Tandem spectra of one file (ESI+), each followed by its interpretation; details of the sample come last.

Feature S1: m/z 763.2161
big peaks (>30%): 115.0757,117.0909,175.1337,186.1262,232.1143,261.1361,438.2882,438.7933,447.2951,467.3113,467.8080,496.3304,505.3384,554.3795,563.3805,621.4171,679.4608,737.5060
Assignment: Fragments with one fitting formula: 117.0909 C6H13O2+, 115.0757 C6H11O2+. Retention time: 649 s.

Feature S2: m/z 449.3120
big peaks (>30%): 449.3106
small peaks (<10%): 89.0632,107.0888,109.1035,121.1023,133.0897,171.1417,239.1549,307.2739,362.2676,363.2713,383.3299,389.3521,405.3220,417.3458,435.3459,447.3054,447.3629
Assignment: Losses from the precursor: CO2 to 405.3220. Retention time: 486 s.

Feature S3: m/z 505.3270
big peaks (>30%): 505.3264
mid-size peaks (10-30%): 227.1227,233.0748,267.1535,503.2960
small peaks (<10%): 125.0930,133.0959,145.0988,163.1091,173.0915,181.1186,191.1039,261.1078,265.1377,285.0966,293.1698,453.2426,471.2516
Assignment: Fragments with one fitting formula: 133.0959 C5H13N2O2+. Retention time: 299 s.

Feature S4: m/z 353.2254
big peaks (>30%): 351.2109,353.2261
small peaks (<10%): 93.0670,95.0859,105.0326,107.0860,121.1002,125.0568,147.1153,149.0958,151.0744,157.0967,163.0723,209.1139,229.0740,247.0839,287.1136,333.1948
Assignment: Fragments with one fitting formula: 149.0958 C10H13O+, 121.1002 C9H13+, 107.0860 C8H11+, 95.0859 C7H11+. Ranked ion formulas (unconfirmed): C19H33N2O2S+ 0.09. Retention time: 281 s.

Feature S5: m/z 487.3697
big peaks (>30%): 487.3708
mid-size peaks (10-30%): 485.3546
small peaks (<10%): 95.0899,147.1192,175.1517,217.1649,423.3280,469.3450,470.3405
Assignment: Ranked ion formulas (unconfirmed): C30H51N2OS+ 0.18. Retention time: 470 s.

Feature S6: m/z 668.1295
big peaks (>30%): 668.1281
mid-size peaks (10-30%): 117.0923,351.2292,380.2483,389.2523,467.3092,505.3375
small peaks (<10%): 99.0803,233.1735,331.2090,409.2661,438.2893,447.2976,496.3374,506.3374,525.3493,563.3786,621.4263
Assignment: Fragments with one fitting formula: 99.0803 C6H11O+. Retention time: 684 s.

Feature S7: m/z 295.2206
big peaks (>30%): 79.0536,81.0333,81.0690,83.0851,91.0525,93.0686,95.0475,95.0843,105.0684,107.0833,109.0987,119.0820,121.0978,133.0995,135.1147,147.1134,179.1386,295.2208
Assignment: Fragments with one fitting formula: 95.0843 C7H11+, 83.0851 C6H11+, 81.0690 C6H9+, 79.0536 C6H7+. Retention time: 354 s.

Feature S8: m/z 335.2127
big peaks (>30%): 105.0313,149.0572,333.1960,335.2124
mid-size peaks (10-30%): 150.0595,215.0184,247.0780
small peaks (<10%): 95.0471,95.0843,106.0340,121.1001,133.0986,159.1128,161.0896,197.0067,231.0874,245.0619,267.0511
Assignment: Fragments with one fitting formula: 121.1001 C9H13+, 95.0843 C7H11+. Retention time: 354 s.

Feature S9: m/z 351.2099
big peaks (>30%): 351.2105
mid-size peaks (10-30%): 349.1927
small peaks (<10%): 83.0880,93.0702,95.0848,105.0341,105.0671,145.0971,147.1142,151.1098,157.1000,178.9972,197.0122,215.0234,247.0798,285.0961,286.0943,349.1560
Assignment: Fragments with one fitting formula: 157.1000 C12H13+, 95.0848 C7H11+, 93.0702 C7H9+. Retention time: 296 s.

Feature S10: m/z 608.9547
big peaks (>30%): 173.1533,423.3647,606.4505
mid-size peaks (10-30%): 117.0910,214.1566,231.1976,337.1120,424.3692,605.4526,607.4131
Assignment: Fragments with one fitting formula: 173.1533 C10H21O2+, 117.0910 C6H13O2+. Retention time: 584 s.

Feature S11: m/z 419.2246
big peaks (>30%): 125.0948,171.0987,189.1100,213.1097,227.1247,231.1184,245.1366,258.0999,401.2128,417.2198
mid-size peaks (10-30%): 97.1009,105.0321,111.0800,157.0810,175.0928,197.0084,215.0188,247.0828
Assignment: Tentative composition C20H35O9+. Another ion of the same compound would help confirm this. Retention time: 280 s.

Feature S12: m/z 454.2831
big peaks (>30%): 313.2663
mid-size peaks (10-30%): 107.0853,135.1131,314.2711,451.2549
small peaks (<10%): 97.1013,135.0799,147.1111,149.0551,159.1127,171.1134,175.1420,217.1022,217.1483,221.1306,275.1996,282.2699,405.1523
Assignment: Fragments with one fitting formula: 107.0853 C8H11+, 97.1013 C7H13+. Retention time: 390 s.

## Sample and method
Source: Homo sapiens
Mass spectrometer: maXis
Study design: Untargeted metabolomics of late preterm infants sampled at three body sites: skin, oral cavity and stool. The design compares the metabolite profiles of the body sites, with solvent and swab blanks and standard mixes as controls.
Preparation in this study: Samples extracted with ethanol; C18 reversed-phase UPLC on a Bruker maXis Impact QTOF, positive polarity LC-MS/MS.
Method: C18 RP-UPLC maXis Impact positive mode
Material: oral cavity swab
Clinical group: healthy late preterm infant
